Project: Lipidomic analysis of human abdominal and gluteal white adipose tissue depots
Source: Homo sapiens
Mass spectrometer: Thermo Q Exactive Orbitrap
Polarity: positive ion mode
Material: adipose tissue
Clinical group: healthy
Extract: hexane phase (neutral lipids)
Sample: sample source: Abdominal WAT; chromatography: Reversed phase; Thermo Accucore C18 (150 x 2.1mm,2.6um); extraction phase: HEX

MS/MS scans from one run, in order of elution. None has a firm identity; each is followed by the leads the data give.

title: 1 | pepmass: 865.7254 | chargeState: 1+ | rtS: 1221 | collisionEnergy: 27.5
67.0551(0.08)[C5H7+] 81.0706(0.14)[C6H9+] 83.0863(0.08)[C6H11+] 95.0862(0.15)[C7H11+] 109.1017(0.10)[C8H13+]
563.5041(0.08)[C34H68NaO4+] 583.4703(0.10) 585.4866(0.10)[C36H66NaO4+] 623.5032(0.08)[C39H68NaO4+] 865.7271(1.00)[precursor]
Call: C54H98NaO6+; most likely C54H98O6 as [M+Na]+. No structure assigned. Likely class: Glycerolipids. This scan alone may not settle the call. Confidence 0.87.

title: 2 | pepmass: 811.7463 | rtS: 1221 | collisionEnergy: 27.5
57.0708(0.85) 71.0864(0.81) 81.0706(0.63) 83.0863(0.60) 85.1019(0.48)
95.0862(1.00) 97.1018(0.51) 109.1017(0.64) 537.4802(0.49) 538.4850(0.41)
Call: Low-mass fragments fit 109.1017 C8H13+, 97.1018 C7H13+, 95.0862 C7H11+, 85.1019 C6H13+, 83.0863 C6H11+, 81.0706 C6H9+, 71.0864 C5H11+. No confident formula. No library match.

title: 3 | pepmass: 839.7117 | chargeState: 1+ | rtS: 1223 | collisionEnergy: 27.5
67.0550(0.14)[C5H7+] 81.0706(0.22)[C6H9+] 83.0863(0.13)[C6H11+] 95.0862(0.24)[C7H11+] 97.1018(0.14)[C7H13+]
109.1018(0.17)[C8H13+] 121.1017(0.12) 561.4892(0.11) 583.4711(0.13)[C36H64NaO4+] 839.7101(1.00)[precursor]
Call: Ion formula probably C52H96NaO6+.

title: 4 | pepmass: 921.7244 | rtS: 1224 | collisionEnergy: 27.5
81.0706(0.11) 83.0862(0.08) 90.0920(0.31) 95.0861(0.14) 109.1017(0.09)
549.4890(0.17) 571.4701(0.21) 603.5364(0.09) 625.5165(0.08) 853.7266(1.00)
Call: Low-mass fragments fit 109.1017 C8H13+, 95.0861 C7H11+, 90.0920 C4H12NO+, 83.0862 C6H11+, 81.0706 C6H9+. No confident formula. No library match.

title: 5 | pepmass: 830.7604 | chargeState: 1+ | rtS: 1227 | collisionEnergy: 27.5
69.0707(0.45)[C5H9+] 71.0864(0.69)[C5H11+] 81.0706(0.77)[C6H9+] 83.0863(0.64)[C6H11+] 85.1019(0.61)[C6H13+]
95.0862(0.75)[C7H11+] 121.1017(0.46) 135.1171(0.47) 547.4737(1.00)[C35H63O4+] 575.5036(0.48)
Call: C53H100NO5+; most likely C53H96O5 as [M+NH4]+. No structure assigned. Likely class: Glycerolipids. Confidence 0.94.

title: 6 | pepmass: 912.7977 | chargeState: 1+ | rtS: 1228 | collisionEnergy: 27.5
67.0551(0.63)[C5H7+] 69.0707(0.44)[C5H9+] 81.0706(0.87)[C6H9+] 83.0863(0.51)[C6H11+] 95.0862(1.00)[C7H11+]
97.1018(0.39)[C7H13+] 109.1017(0.60)[C8H13+] 121.1016(0.53) 135.1172(0.46) 613.5204(0.32)[C38H70NaO4+]
Call: Ion formula probably C56H107NNaO6+. Another ion of the same compound would help confirm this. Confidence 0.88.

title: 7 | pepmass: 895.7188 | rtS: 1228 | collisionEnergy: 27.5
67.0551(0.23)[C5H7+] 71.0863(0.20)[C5H11+] 81.0706(0.49)[C6H9+] 83.0863(0.20)[C6H11+] 85.1019(0.30)[C6H13+]
95.0863(0.31)[C7H11+] 96.9644(1.00) 109.1017(0.28)[C8H13+] 147.1172(0.22)[C11H15+] 580.5401(0.19)
Call: Ion formula probably C55H100KO6+. Another ion of the same compound would help confirm this. Confidence 0.55.

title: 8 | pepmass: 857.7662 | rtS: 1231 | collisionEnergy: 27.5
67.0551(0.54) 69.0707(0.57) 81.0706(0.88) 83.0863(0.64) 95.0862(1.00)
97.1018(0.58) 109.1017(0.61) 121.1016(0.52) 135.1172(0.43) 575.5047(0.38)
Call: Low-mass fragments fit 109.1017 C8H13+, 97.1018 C7H13+, 95.0862 C7H11+, 83.0863 C6H11+, 81.0706 C6H9+, 69.0707 C5H9+, 67.0551 C5H7+. No confident formula. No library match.

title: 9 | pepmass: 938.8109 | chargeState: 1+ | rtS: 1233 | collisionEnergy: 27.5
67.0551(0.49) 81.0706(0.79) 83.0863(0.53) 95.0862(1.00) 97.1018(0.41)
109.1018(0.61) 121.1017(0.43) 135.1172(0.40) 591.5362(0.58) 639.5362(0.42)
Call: Ion formula probably C60H106NO6+.

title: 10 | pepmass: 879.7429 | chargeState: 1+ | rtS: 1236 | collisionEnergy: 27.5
81.0702(0.09)[C6H9+] 95.0861(0.11)[C7H11+] 109.1017(0.07)[C8H13+] 575.5045(0.14) 577.5198(0.11)[C35H70NaO4+]
597.4866(0.16)[C37H66NaO4+] 599.5020(0.12) 601.5201(0.12)[C37H70NaO4+] 623.5021(0.18) 879.7427(1.00)[precursor]
Call: The ion is C55H100NaO6+. Likely class: Glycerolipids. Confidence 0.97.

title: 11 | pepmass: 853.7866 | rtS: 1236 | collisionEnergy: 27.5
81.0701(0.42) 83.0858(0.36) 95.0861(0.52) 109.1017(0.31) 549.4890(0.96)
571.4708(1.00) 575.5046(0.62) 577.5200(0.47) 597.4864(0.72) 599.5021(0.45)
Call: Low-mass fragments fit 109.1017 C8H13+, 95.0861 C7H11+, 83.0858 C6H11+, 81.0701 C6H9+. No confident formula. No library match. The spectrum may be mixed.

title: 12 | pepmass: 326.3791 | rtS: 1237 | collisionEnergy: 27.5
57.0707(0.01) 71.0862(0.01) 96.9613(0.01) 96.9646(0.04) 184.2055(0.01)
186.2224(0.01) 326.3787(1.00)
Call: Ion formula probably C22H48N+.

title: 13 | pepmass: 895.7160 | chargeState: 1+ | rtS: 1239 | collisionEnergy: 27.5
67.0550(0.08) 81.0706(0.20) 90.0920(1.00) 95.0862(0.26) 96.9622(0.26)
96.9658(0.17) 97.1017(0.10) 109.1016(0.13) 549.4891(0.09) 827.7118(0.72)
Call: Ion formula probably C55H100KO6+. Another ion of the same compound would help confirm this.

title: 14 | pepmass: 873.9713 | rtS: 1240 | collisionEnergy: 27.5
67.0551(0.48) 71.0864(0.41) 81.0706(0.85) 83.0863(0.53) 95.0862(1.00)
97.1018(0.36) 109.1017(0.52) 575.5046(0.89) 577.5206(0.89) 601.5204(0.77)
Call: Low-mass fragments fit 109.1017 C8H13+, 97.1018 C7H13+, 95.0862 C7H11+, 83.0863 C6H11+, 81.0706 C6H9+, 71.0864 C5H11+, 67.0551 C5H7+. No confident formula. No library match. The spectrum may be mixed.

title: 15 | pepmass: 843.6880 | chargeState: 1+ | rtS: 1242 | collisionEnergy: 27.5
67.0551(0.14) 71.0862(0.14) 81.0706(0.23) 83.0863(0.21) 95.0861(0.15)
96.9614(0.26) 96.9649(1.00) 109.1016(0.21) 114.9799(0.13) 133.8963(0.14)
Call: Low-mass fragments fit 109.1016 C8H13+, 95.0861 C7H11+, 83.0863 C6H11+, 81.0706 C6H9+, 71.0862 C5H11+, 67.0551 C5H7+. No confident formula. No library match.
